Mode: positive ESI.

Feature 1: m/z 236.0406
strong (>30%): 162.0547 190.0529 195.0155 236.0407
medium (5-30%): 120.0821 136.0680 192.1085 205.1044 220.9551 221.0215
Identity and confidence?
No confident match or formula. RT = 2.2 min

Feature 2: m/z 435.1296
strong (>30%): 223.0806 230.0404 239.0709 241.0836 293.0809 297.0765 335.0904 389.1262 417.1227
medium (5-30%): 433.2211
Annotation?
Best ion formula, uncertain: C21H23O10+. RT = 2.2 min

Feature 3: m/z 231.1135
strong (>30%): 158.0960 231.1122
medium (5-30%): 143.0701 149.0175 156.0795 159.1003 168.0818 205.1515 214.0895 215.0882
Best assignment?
Ion C13H15N2O2+, likely [M+H]+ of C13H14N2O2; structure open. RT = 2.2 min

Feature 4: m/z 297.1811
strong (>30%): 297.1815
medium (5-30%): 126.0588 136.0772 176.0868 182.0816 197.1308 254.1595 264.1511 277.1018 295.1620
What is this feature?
Best ion formula, uncertain: C15H25N2O4+. A better scan would help confirm this. RT = 2.2 min

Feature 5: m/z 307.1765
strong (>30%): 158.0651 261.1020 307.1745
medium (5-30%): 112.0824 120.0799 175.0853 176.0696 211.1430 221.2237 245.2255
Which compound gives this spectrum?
Unknown. RT = 2.3 min

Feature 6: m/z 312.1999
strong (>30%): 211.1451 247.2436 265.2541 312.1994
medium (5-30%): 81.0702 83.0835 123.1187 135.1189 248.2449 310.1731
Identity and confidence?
Fragments with one fitting formula: 81.0702 C6H9+. RT = 2.3 min

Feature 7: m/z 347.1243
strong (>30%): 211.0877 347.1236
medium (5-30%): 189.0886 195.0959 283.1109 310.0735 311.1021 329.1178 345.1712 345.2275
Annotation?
Ion C17H19N2O6+, likely [M+H]+ of C17H18N2O6; structure open. RT = 2.3 min

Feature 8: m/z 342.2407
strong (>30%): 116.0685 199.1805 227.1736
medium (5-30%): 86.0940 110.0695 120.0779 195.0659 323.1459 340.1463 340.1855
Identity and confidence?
Ion formula C17H32N3O4+; adduct and structure open. A better scan would help confirm this. Some main peaks are unassigned, so the spectrum may be mixed. RT = 2.4 min

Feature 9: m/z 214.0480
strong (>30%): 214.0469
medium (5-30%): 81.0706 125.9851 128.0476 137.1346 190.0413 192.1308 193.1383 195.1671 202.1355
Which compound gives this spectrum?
Ion formula C10H9NNaO3+; adduct and structure open. Another ion of the same compound would help confirm this. RT = 2.5 min

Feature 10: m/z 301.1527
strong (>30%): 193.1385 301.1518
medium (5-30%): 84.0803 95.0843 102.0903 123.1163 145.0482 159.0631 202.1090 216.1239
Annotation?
Fragments with one fitting formula: 123.1163 C9H15+, 84.0803 C5H10N+. Commonly read as 84.0803 (lysine or pipecolate immonium), though other structures fit. RT = 2.6 min

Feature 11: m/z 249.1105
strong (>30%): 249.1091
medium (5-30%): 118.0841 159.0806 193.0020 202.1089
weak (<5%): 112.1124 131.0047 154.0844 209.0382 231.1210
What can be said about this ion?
Ion formula C12H18NaO4+; adduct and structure open. Another ion of the same compound would help confirm this. RT = 2.6 min

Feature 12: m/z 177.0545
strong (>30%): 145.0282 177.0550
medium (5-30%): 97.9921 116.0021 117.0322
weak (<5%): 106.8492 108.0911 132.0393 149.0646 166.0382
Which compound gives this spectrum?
Ion C10H9O3+, likely [M+H]+ of C10H8O3; structure open. RT = 2.9 min

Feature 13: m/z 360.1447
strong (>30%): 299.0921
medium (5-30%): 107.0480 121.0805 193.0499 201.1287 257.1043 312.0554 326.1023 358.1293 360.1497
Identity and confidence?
Best ion formula, uncertain: C19H22NO6+. RT = 2.9 min.
Annotated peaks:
107.0480 C7H7O+
193.0499 C10H9O4+ loss of C9H13NO2
201.1287 C14H17O+ loss of C5H5NO5
299.0921 C17H15O5+ loss of C2H7NO
326.1023 C18H16NO5+ loss of CH6O

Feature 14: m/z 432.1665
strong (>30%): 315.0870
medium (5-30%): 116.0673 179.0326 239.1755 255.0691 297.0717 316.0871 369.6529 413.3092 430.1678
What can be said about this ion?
Best ion formula, uncertain: C22H26NO8+. RT = 2.9 min.
Annotated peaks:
179.0326 C9H7O4+
315.0870 C17H15O6+ loss of C5H11NO2

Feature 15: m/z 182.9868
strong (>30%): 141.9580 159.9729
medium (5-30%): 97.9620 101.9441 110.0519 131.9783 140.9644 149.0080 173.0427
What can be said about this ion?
Reads as inorganic or metal-containing ion. RT = 2.9 min

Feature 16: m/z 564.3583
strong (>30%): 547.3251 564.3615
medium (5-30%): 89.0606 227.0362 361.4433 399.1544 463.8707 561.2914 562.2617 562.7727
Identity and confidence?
Best ion formula, uncertain: C24H54NO13+. A better scan would help confirm this. RT = 3.0 min

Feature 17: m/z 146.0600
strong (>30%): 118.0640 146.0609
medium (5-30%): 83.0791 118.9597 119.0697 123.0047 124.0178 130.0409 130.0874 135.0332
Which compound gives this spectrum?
Ion formula C9H8NO+; adduct and structure open. A better scan would help confirm this. RT = 3.0 min.
Annotated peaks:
118.0640 C8H8N+ loss of CO
146.0609 C9H8NO+ precursor

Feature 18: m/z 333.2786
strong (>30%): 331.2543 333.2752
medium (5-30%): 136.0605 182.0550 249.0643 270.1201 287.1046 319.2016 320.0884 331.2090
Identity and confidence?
Best ion formula, uncertain: C20H38NaO2+. Another ion of the same compound would help confirm this. Some main peaks are unassigned, so the spectrum may be mixed. RT = 3.1 min

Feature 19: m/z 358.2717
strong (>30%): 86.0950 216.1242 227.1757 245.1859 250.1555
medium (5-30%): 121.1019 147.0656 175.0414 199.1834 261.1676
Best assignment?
Best ion formula, uncertain: C18H36N3O4+. A better scan would help confirm this. RT = 3.2 min

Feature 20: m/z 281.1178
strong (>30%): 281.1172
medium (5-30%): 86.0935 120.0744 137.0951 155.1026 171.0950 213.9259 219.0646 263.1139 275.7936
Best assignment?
Best ion formula, uncertain: C18H17O3+. A better scan would help confirm this. RT = 3.3 min

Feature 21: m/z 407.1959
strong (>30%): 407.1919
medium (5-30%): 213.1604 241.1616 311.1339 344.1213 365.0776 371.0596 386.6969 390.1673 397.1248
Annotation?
Best ion formula, uncertain: C22H28N2NaO4+. Another ion of the same compound would help confirm this. RT = 3.3 min

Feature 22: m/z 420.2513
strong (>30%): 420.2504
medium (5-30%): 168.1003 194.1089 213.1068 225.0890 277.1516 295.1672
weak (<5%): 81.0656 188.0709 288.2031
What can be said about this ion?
Unassigned. RT = 3.3 min

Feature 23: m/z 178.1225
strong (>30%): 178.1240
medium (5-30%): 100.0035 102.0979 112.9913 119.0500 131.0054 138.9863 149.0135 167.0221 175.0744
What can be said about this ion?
Best ion formula, uncertain: C11H16NO+. RT = 3.5 min

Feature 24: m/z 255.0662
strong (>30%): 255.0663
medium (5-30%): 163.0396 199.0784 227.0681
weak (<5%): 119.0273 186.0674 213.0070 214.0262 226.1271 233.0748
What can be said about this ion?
Best ion formula, uncertain: C15H11O4+. RT = 3.7 min

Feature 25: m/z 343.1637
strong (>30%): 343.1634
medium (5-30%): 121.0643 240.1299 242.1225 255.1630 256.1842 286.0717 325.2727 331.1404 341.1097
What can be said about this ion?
Best ion formula, uncertain: C19H23N2O4+. A better scan would help confirm this. RT = 3.9 min

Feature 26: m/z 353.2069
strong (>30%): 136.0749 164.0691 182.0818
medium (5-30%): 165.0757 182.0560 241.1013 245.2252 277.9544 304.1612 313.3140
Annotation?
Best ion formula, uncertain: C18H29N2O5+. RT = 3.9 min

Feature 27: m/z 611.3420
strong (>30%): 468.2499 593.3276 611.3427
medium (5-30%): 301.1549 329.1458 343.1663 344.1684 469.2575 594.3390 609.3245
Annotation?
Ion C33H47N4O7+, likely [M+H]+ of C33H46N4O7; structure open. A better scan would help confirm this. RT = 3.9 min.
Annotated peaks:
301.1549 C17H21N2O3+
329.1458 C13H21N4O6+
343.1663 C19H23N2O4+
469.2575 C28H37O6+ loss of C5H10N4O
594.3390 C33H46N4O6+•
611.3427 C33H47N4O7+ precursor

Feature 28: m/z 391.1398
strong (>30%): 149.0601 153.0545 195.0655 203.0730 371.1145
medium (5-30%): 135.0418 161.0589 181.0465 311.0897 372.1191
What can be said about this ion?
Ion C20H23O8+, likely [M+H]+ of C20H22O8; structure open. RT = 4.0 min.
Annotated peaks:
149.0601 C9H9O2+
153.0545 C8H9O3+
161.0589 C10H9O2+
195.0655 C10H11O4+ loss of C10H12O4
311.0897 C18H15O5+ loss of C2H8O3

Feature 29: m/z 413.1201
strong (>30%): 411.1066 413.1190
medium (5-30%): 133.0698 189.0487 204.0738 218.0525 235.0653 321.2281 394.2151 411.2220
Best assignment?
Best ion formula, uncertain: C20H22NaO8+. Another ion of the same compound would help confirm this. RT = 4.0 min

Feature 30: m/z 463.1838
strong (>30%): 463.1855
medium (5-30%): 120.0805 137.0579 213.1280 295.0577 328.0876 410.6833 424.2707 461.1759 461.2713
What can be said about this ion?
Ion formula C24H28N2NaO6+; adduct and structure open. Another ion of the same compound would help confirm this. RT = 4.0 min.
Annotated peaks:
120.0805 C8H10N+
137.0579 C6H10NaO2+
213.1280 C15H17O+
295.0577 C15H12NaO5+ loss of C9H16N2O
463.1855 C24H28N2NaO6+ precursor

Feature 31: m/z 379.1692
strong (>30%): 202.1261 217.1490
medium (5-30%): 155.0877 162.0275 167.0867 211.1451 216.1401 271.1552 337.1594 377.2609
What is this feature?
Losses from the precursor: C2H2O to 337.1594. Tentative formulas, best first: C19H27N2O4S+ (score 0.16, explains 66%). RT = 4.1 min

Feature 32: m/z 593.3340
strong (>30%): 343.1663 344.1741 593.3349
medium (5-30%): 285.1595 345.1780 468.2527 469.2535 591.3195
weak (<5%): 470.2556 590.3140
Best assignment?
Ion C33H45N4O6+, likely [M+H]+ of C33H44N4O6; structure open. Likely class: Tetrapyrroles and derivatives. RT = 4.1 min.
Possible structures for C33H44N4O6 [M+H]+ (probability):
CCC1=C(C)C(=O)NC1CC1=NC(=Cc2[nH]c(CC3NC(=O)C(CC)C3C)c(C)c2CCC(=O)O)C(CCC(=O)O)=C1C (in silico): 0.12
CCC=C(C)C(Cc1[nH]c(C=C2N=C(CC3NC(=O)C(C)=C3CC)C(C)=C2CCC(=O)O)c(CCC(=O)O)c1C)NC=O: 0.04
not listed: 0.84
Annotated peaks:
285.1595 C17H21N2O2+
343.1663 C19H23N2O4+
344.1741 C22H22N3O+
468.2527 C31H34NO3+ loss of C2H11N3O3
469.2535 C26H35N3O5+•
593.3349 C33H45N4O6+ precursor

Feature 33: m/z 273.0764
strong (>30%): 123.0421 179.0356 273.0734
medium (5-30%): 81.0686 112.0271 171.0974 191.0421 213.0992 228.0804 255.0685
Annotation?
Ion formula C15H13O5+; adduct and structure open. A better scan would help confirm this. RT = 4.2 min

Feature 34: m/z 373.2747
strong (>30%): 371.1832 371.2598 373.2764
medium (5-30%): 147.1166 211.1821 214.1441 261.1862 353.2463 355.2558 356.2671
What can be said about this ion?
Best ion formula, uncertain: C24H37O3+. Some main peaks are unassigned, so the spectrum may be mixed. RT = 4.4 min

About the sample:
Sample origin: Mus musculus
Acquired on: maXis
Preparation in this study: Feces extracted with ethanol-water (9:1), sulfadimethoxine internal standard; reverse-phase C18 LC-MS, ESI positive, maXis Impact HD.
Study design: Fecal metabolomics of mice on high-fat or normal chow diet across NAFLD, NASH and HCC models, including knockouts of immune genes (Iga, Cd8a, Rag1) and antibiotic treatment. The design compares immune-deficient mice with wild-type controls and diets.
Material: feces
Genotype: Iga knockout
Extract: ethanol-water (9:1)
Antibiotics: none
Treatment: normal chow diet
Time: 11 months
Health: NASH, adenomas, no IgA
Strain: C57Bl/6
Method: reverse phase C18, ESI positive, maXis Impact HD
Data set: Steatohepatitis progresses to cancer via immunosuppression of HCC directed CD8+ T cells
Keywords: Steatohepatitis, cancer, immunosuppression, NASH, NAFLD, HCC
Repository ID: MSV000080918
